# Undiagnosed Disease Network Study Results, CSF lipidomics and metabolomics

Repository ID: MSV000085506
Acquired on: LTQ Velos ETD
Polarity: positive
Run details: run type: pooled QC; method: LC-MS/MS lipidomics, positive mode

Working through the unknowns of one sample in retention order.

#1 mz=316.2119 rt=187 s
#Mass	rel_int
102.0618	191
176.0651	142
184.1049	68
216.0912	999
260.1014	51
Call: The ion is C16H30NO5+. This scan alone may not settle the call. Much of the strong signal is not assigned to this ion.

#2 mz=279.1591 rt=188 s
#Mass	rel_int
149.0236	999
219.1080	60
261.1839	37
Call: Tentatively Dibutyl phthalate, CCCCOC(=O)c1ccccc1C(=O)OCCCC or a related isomer (C16H22O4, [M+H]+). Class: Benzene and substituted derivatives.
Assigned peaks: 149.0236 C8H5O3+
Chance of each structure for C16H22O4 [M+H]+: Dibutyl phthalate, CCCCOC(=O)c1ccccc1C(=O)OCCCC: 0.51; Diisobutyl phthalate, CC(C)COC(=O)c1ccccc1C(=O)OCC(C)C: 0.07; MEHP, CCCCC(CC)COC(=O)c1ccccc1C(=O)O: 0.05; other: 0.37

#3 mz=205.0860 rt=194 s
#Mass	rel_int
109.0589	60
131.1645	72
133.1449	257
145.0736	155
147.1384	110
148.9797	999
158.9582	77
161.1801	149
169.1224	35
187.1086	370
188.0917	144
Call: Tentative composition C12H13O3+. This scan alone may not settle the call. Much of the strong signal is not assigned to this ion.

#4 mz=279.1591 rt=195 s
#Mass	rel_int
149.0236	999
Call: Ion C16H23O4+, likely [M+H]+ of C16H22O4; structure open. Class: Benzene and substituted derivatives.
Assigned peaks: 149.0236 C8H5O3+
Chance of each structure for C16H22O4 [M+H]+: Dibutyl phthalate, CCCCOC(=O)c1ccccc1C(=O)OCCCC: 0.30; Diisobutyl phthalate, CC(C)COC(=O)c1ccccc1C(=O)OCC(C)C: 0.08; MEHP, CCCCC(CC)COC(=O)c1ccccc1C(=O)O: 0.05; Octyl hydrogen phthalate, CCCCCCCCOC(=O)c1ccccc1C(=O)O: 0.05; other: 0.52

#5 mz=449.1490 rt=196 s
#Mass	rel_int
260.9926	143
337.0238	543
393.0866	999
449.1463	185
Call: Neutral losses: C4H8 to 393.0866. Formula candidates: C19H31O8P2+, score 0.21.

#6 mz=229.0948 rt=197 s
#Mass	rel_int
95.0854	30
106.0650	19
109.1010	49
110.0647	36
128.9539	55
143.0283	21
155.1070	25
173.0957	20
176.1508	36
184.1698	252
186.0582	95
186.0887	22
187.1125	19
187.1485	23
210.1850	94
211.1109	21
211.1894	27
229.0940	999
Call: The ion is C11H14N2NaO2+. This ion alone may not settle the call.

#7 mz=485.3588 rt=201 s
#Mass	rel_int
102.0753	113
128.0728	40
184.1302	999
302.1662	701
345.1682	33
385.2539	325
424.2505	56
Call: The ion is C26H49N2O6+. This scan alone may not settle the call. Much of the strong signal is not assigned to this ion.

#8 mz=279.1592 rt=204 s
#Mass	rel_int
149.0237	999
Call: Ion C16H23O4+, likely [M+H]+ of C16H22O4; structure open. Class: Benzene and substituted derivatives.
Assigned peaks: 149.0237 C8H5O3+
Chance of each structure for C16H22O4 [M+H]+: Dibutyl phthalate, CCCCOC(=O)c1ccccc1C(=O)OCCCC: 0.30; Diisobutyl phthalate, CC(C)COC(=O)c1ccccc1C(=O)OCC(C)C: 0.08; MEHP, CCCCC(CC)COC(=O)c1ccccc1C(=O)O: 0.05; Octyl hydrogen phthalate, CCCCCCCCOC(=O)c1ccccc1C(=O)O: 0.05; other: 0.52

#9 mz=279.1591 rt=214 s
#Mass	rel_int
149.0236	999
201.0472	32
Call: Ion C16H23O4+, likely [M+H]+ of C16H22O4; structure open.
Assigned peaks: 149.0236 C8H5O3+
Chance of each structure for C16H22O4 [M+H]+: Dibutyl phthalate, CCCCOC(=O)c1ccccc1C(=O)OCCCC: 0.27; Octyl hydrogen phthalate, CCCCCCCCOC(=O)c1ccccc1C(=O)O: 0.05; Diisobutyl phthalate, CC(C)COC(=O)c1ccccc1C(=O)OCC(C)C: 0.04; other: 0.64

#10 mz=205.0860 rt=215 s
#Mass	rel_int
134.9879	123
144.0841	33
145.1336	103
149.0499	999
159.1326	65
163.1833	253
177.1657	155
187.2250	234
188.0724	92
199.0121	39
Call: Tentative composition C12H13O3+. This scan alone may not settle the call. Much of the strong signal is not assigned to this ion.

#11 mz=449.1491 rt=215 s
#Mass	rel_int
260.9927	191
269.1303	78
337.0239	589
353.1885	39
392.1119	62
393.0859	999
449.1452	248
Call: Formula candidates: C19H31O8P2+, score 0.12.

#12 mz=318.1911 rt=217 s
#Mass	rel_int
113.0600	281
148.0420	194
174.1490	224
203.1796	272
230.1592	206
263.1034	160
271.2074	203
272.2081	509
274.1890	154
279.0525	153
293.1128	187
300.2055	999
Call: Tentative composition C15H28NO6+. This scan alone may not settle the call.

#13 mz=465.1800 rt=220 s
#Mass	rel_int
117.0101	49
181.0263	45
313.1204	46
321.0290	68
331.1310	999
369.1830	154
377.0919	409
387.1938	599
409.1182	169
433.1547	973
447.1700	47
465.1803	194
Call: Neutral losses: CH4O to 433.1547, C4H8 to 409.1182. Formula candidates: C20H35O8P2+, score 0.78. If right, neutral C20H34O8P2, [M+H]+. Under C20H35O8P2+: peaks explained: 447.1700 C20H33O7P2+, 433.1547 C19H31O7P2+, 409.1182 C16H27O8P2+, 377.0919 C15H23O7P2+, 369.1830 C19H30O5P+, 321.0290 C11H15O7P2+, 313.1204 C15H22O5P+, 181.0263 C5H10O5P+.

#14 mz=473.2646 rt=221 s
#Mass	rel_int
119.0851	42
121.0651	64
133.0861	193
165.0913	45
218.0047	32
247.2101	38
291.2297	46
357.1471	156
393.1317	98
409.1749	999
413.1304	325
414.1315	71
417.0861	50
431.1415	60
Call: By mass alone: 133.0861 C6H13O3+, 121.0651 C8H9O+. Possible markers: 133.0861 (polyethylene glycol unit).

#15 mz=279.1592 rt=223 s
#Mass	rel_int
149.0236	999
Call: Ion C16H23O4+, likely [M+H]+ of C16H22O4; structure open.
Assigned peaks: 149.0236 C8H5O3+
Chance of each structure for C16H22O4 [M+H]+: Dibutyl phthalate, CCCCOC(=O)c1ccccc1C(=O)OCCCC: 0.27; Octyl hydrogen phthalate, CCCCCCCCOC(=O)c1ccccc1C(=O)O: 0.05; Diisobutyl phthalate, CC(C)COC(=O)c1ccccc1C(=O)OCC(C)C: 0.04; other: 0.64

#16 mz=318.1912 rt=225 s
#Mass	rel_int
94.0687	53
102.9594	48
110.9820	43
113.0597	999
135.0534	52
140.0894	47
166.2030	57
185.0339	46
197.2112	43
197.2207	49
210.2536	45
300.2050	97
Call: Ion C15H28NO6+, likely [M+NH4]+ of C15H24O6; structure open. This scan alone may not settle the call.
Assigned peaks: 113.0597 C6H9O2+

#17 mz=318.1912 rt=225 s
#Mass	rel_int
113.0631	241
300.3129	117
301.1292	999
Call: The ion is C15H28NO6+. This scan alone may not settle the call. Much of the strong signal is not assigned to this ion.

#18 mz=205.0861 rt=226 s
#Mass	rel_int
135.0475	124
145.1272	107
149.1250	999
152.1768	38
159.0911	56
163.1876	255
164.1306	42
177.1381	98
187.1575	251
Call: Tentative composition C12H13O3+. This scan alone may not settle the call. Much of the strong signal is not assigned to this ion.

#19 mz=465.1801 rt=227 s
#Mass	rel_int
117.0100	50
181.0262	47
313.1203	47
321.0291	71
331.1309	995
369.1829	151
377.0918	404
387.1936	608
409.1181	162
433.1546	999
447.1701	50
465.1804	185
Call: Neutral losses: CH4O to 433.1546, C4H8 to 409.1181. Formula candidates: C20H35O8P2+, score 0.74. If right, neutral C20H34O8P2, [M+H]+. Under C20H35O8P2+: peaks explained: 447.1701 C20H33O7P2+, 433.1546 C19H31O7P2+, 409.1181 C16H27O8P2+, 377.0918 C15H23O7P2+, 369.1829 C19H30O5P+, 321.0291 C11H15O7P2+, 313.1203 C15H22O5P+, 181.0262 C5H10O5P+.

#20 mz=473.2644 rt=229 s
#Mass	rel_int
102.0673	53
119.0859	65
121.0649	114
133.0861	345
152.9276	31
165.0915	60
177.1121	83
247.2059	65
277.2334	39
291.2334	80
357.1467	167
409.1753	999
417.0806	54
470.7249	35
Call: By mass alone: 165.0915 C10H13O2+, 133.0861 C6H13O3+, 121.0649 C8H9O+, 119.0859 C9H11+. Possible markers: 133.0861 (polyethylene glycol unit).

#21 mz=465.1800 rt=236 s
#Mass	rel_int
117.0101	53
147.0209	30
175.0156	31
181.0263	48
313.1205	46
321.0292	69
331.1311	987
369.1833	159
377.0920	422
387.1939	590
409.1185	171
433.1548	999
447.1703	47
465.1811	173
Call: Neutral losses: CH4O to 433.1548, C4H8 to 409.1185. Formula candidates: C20H35O8P2+, score 0.76. If right, neutral C20H34O8P2, [M+H]+. Under C20H35O8P2+: fragments: 447.1703 C20H33O7P2+, 433.1548 C19H31O7P2+, 409.1185 C16H27O8P2+, 377.0920 C15H23O7P2+, 369.1833 C19H30O5P+, 321.0292 C11H15O7P2+, 313.1205 C15H22O5P+, 181.0263 C5H10O5P+.

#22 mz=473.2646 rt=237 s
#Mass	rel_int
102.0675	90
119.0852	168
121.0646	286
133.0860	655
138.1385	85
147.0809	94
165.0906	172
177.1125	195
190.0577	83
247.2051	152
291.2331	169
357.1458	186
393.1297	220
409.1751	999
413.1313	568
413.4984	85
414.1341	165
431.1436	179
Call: By mass alone: 133.0860 C6H13O3+, 121.0646 C8H9O+, 119.0852 C9H11+. Possible markers: 133.0860 (polyethylene glycol unit).

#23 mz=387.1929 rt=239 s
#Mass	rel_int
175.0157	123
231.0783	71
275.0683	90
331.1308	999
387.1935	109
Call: Neutral losses: C4H8 to 331.1308. Formula candidates: C19H32O6P+, score 0.59; C24H28NaO3+, score 0.08. Under C19H32O6P+: fragments: 331.1308 C15H24O6P+, 275.0683 C11H16O6P+, 231.0783 C10H16O4P+, 175.0157 C6H8O4P+.

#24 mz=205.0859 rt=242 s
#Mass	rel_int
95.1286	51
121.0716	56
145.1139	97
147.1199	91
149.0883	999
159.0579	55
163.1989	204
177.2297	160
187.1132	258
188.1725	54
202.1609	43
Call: Tentative composition C12H13O3+. This scan alone may not settle the call. Much of the strong signal is not assigned to this ion.

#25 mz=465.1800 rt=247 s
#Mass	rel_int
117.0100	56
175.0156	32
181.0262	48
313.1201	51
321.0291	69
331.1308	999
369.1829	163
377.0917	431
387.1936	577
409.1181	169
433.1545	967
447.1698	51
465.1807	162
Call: Neutral losses: CH4O to 433.1545, C4H8 to 409.1181. Formula candidates: C20H35O8P2+, score 0.77. If right, neutral C20H34O8P2, [M+H]+. Under C20H35O8P2+: assigned ions: 447.1698 C20H33O7P2+, 433.1545 C19H31O7P2+, 409.1181 C16H27O8P2+, 377.0917 C15H23O7P2+, 369.1829 C19H30O5P+, 321.0291 C11H15O7P2+, 313.1201 C15H22O5P+, 181.0262 C5H10O5P+.
